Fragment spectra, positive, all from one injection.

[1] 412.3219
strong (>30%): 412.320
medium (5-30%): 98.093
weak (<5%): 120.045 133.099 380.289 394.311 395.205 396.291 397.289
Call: Composition C27H42NO2+; not identified further. This scan alone may not settle the call. Elutes at 11.2 min.

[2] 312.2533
strong (>30%): 91.050 95.084 [C7H11+] 105.068 [C8H9+] 109.098 275.202 276.216 277.212 [C18H29O2+] 278.213 294.243 [C18H32NO2+]
medium (5-30%): 107.079
Call: Best ion formula, uncertain: C18H34NO3+. Confidence 0.84. Elutes at 11.4 min.

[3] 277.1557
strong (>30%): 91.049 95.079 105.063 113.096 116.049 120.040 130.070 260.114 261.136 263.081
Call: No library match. Formula: undetermined. Elutes at 11.5 min.

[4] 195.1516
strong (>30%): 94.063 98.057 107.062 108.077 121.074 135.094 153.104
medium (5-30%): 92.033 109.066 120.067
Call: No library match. Formula: undetermined. Neutral losses: C3H6 to 153.104. Small ions: 109.066 C7H9O+. Elutes at 11.7 min.

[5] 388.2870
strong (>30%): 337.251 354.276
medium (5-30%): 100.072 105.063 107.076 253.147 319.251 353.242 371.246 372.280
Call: Best ion formula, uncertain: C24H38NO3+. Another ion of the same compound would help confirm this. Elutes at 11.7 min.

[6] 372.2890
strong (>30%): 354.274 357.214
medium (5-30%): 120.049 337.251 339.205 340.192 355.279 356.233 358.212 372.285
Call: Composition C24H38NO2+; not identified further. This scan alone may not settle the call. Much of the strong signal is not assigned to this ion. Elutes at 11.8 min.

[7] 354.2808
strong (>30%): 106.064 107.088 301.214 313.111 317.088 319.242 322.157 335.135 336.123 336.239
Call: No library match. Formula: undetermined. Neutral losses: H2O + NH3 to 319.242. Elutes at 11.8 min.

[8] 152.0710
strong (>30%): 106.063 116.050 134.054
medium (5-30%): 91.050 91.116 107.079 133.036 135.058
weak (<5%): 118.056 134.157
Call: Likely formula C8H9NO2 ([M+H]+, ion C8H10NO2+). Much of the strong signal is not assigned to this ion. Elutes at 11.8 min.

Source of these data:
Species: Bacteria (unidentified marine isolate)
Instrument: micrOTOF-Q II
Medium: A1 liquid medium
Material: bacterial culture extract
Extract: ethyl acetate
Method: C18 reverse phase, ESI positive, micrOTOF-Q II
Insecticidal activity class: B
Study: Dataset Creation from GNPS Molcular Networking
Keywords: Marine, Bacteria
Repository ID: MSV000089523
